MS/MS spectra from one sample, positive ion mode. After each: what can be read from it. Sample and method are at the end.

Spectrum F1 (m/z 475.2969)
STRONG, 20-100%: 251.046 [C12H12O4P+] 307.108 [C16H20O4P+ (loss of C12H24)] 363.171 [C20H28O4P+ (loss of C8H16)] 419.233 [C24H36O4P+ (loss of C4H8)]
WEAK, 0-20%: 81.069 89.059 95.083 102.065 107.084 109.103 117.090 123.117 133.087 135.117 [C10H15+] 137.131 138.135 147.118 149.134 151.146 [C11H19+] 153.066 163.150 175.016 175.133 177.113 177.162 227.199 233.224 252.047 308.116 323.255 324.257 325.274 364.175 420.240 473.321 475.297 [precursor]
-> C28H44O4P+; most likely C28H43O4P as [M+H]+. No structure assigned. RT 5.4 min.
Ranked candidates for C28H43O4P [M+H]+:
  bis(2,4-ditert-butylphenyl) hydrogen phosphate, CC(C)(C)c1ccc(OP(=O)(O)Oc2ccc(C(C)(C)C)cc2C(C)(C)C)c(C(C)(C)C)c1 30%
  bis(2,6-ditert-butylphenyl) hydrogen phosphate, CC(C)(C)c1cccc(C(C)(C)C)c1OP(=O)(O)Oc1c(C(C)(C)C)cccc1C(C)(C)C 7%
  CC(C)(C)CC(C)(C)c1ccc(OP(=O)(O)Oc2ccc(C(C)(C)CC(C)(C)C)cc2)cc1 4%
  bis(3,5-ditert-butylphenyl) hydrogen phosphate, CC(C)(C)c1cc(OP(=O)(O)Oc2cc(C(C)(C)C)cc(C(C)(C)C)c2)cc(C(C)(C)C)c1 3%
  other 56%

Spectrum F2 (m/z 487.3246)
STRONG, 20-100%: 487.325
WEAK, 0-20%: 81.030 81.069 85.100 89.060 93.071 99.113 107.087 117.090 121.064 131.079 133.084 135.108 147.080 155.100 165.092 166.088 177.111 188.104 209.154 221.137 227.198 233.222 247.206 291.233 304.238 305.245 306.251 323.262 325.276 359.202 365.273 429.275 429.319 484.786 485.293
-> Fragments with one fitting formula: 121.064 C8H9O+, 89.060 C4H9O2+, 85.100 C6H13+, 81.069 C6H9+. RT 5.4 min.

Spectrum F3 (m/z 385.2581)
STRONG, 20-100%: 107.084 [C8H11+] 109.101 [C8H13+] 121.101 [C9H13+] 205.193 [C15H25+ (loss of C6H12O6)]
WEAK, 0-20%: 79.054 [C6H7+] 81.070 [C6H9+] 87.042 93.070 [C7H9+] 94.073 95.084 97.103 98.103 102.022 105.070 [C8H9+] 113.097 115.040 122.102 123.116 [C9H15+] 125.067 125.130 128.062 135.118 138.168 148.050 149.131 [C11H17+] 159.120 163.150 165.095 177.821 188.149 206.197 223.202 244.209 265.216 [C17H29O2+ (loss of C4H8O4)] 369.309 383.729
-> C21H37O6+; most likely C21H36O6 as [M+H]+. No structure assigned. RT 5.4 min.

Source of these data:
Species: Homo sapiens
MS platform: maXis
Preparation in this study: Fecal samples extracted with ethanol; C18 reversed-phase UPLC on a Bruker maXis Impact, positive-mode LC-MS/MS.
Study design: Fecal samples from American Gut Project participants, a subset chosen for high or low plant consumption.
Extract: ethanol
Method: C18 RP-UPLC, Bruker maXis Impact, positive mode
Material: feces
Title: AGP high/low plant consumption subset
